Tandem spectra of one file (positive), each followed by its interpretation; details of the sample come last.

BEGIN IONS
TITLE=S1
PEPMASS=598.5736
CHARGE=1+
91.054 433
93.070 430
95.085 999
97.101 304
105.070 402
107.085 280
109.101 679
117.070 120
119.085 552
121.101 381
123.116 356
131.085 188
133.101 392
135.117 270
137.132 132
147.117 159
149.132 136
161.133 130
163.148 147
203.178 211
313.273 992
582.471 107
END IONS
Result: Best ion formula, uncertain: C37H76NO4+. Observed at 67.2 min.
Annotated peaks: 313.273 C19H37O3+ | 203.178 C15H23+ | 163.148 C12H19+ | 161.133 C12H17+ | 149.132 C11H17+ | 147.117 C11H15+ | 137.132 C10H17+ | 135.117 C10H15+ | 133.101 C10H13+ | 131.085 C10H11+ | 123.116 C9H15+ | 121.101 C9H13+ | 119.085 C9H11+ | 117.070 C9H9+ | 109.101 C8H13+ | 107.085 C8H11+ | 105.070 C8H9+ | 97.101 C7H13+ | 95.085 C7H11+ | 93.070 C7H9+ | 91.054 C7H7+

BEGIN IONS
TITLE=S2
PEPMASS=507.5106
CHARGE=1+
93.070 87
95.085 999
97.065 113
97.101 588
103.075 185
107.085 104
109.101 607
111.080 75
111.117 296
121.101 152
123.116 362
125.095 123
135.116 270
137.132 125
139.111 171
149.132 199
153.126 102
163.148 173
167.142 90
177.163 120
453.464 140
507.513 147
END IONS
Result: Best ion formula, uncertain: C34H67O2+. Observed at 67.4 min.
Annotated peaks: 507.513 precursor | 453.464 C30H61O2+ | 177.163 C13H21+ | 167.142 C11H19O+ | 163.148 C12H19+ | 153.126 C10H17O+ | 149.132 C11H17+ | 139.111 C9H15O+ | 137.132 C10H17+ | 135.116 C10H15+ | 125.095 C8H13O+ | 123.116 C9H15+ | 121.101 C9H13+ | 111.117 C8H15+ | 111.080 C7H11O+ | 109.101 C8H13+ | 107.085 C8H11+ | 103.075 C5H11O2+ | 97.101 C7H13+ | 97.065 C6H9O+ | 95.085 C7H11+ | 93.070 C7H9+

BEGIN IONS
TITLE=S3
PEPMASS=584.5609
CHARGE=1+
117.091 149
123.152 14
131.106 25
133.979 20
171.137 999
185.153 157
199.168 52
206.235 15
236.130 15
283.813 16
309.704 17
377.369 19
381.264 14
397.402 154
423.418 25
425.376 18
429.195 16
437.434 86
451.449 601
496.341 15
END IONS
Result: [M+NH4]+ of C36H70O4; a weak lead is FAHFA 36:0, CCCCCCCCCCCCCCCCCC(=O)OC(CCCCCCCCC)CCCCCCCC(=O)O or something close to it. A better scan would help confirm this. Observed at 67.0 min.
Annotated peaks: 451.449 C30H59O2+ | 437.434 C29H57O2+ | 397.402 C26H53O2+ | 199.168 C12H23O2+ | 185.153 C11H21O2+ | 171.137 C10H19O2+ | 117.091 C6H13O2+

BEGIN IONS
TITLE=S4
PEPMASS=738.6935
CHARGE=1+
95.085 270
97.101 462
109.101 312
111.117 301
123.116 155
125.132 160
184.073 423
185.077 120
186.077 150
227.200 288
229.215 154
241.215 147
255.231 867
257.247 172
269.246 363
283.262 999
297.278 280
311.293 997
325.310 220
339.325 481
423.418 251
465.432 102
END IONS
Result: Ranked ion formulas (unconfirmed): C46H92NO5+, score 0.90. If right, neutral C46H88O5, [M+NH4]+. If C46H92NO5+: fragment formulas: 423.418 C28H55O2+, 339.325 C22H43O2+, 325.310 C21H41O2+, 311.293 C20H39O2+, 297.278 C19H37O2+, 283.262 C18H35O2+, 269.246 C17H33O2+, 257.247 C16H33O2+, 255.231 C16H31O2+, 241.215 C15H29O2+, 229.215 C14H29O2+, 227.200 C14H27O2+, 125.132 C9H17+, 123.116 C9H15+, 111.117 C8H15+, 109.101 C8H13+, 97.101 C7H13+, 95.085 C7H11+. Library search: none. Observed at 66.8 min.

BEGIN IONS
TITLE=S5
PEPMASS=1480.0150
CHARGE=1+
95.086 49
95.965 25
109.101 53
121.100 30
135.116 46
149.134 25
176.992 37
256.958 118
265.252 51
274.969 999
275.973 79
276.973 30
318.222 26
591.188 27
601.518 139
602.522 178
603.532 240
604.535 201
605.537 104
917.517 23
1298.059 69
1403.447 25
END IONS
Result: Best ion formula, uncertain: C81H150NaO17P2+. Class: Glycerophospholipids. A better scan would help confirm this. Observed at 67.2 min.
Annotated peaks: 274.969 C3H10NaO9P2+ | 265.252 C18H33O+ | 256.958 C3H8NaO8P2+ | 135.116 C10H15+ | 109.101 C8H13+ | 95.086 C7H11+

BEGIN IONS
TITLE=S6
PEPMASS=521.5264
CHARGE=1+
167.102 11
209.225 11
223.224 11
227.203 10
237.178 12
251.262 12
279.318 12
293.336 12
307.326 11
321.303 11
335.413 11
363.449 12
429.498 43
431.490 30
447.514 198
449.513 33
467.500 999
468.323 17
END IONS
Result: Reads as inorganic or metal-containing ion. A better scan would help confirm this. Observed at 66.8 min.

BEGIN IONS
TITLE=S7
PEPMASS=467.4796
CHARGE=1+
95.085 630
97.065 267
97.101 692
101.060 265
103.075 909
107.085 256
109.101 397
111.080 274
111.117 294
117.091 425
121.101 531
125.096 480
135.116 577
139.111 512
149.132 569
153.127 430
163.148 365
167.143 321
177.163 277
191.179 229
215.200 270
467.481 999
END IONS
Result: Likely formula C31H62O2 ([M+H]+, ion C31H63O2+). Observed at 66.8 min.
Annotated peaks: 467.481 precursor | 215.200 C13H27O2+ | 191.179 C14H23+ | 177.163 C13H21+ | 167.143 C11H19O+ | 163.148 C12H19+ | 153.127 C10H17O+ | 149.132 C11H17+ | 139.111 C9H15O+ | 135.116 C10H15+ | 125.096 C8H13O+ | 121.101 C9H13+ | 117.091 C6H13O2+ | 111.117 C8H15+ | 111.080 C7H11O+ | 109.101 C8H13+ | 107.085 C8H11+ | 103.075 C5H11O2+ | 101.060 C5H9O2+ | 97.101 C7H13+ | 97.065 C6H9O+ | 95.085 C7H11+
Possible structures for C31H62O2 [M+H]+ (probability): Methyl triacontanoate, CCCCCCCCCCCCCCCCCCCCCCCCCCCCCC(=O)OC: 0.12 | other: 0.88

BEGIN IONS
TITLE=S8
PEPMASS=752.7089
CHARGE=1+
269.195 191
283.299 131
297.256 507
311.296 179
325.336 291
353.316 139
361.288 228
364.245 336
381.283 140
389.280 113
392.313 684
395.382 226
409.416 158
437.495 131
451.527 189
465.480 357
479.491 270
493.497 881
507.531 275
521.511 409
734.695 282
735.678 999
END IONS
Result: Best ion formula, uncertain: C47H94NO5+. Observed at 67.4 min.

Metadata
Source: Mus musculus
MS platform: LTQ Orbitrap Velos
Material: brain cortex
Time: 6 days
Strain: C57BL/6J
Method: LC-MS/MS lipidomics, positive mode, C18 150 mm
Extract: MPLEx chloroform/methanol, lipid phase
Treatment: mock (PBS)
Data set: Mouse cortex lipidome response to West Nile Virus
Tags: omics, lipidomics, WNV
MassIVE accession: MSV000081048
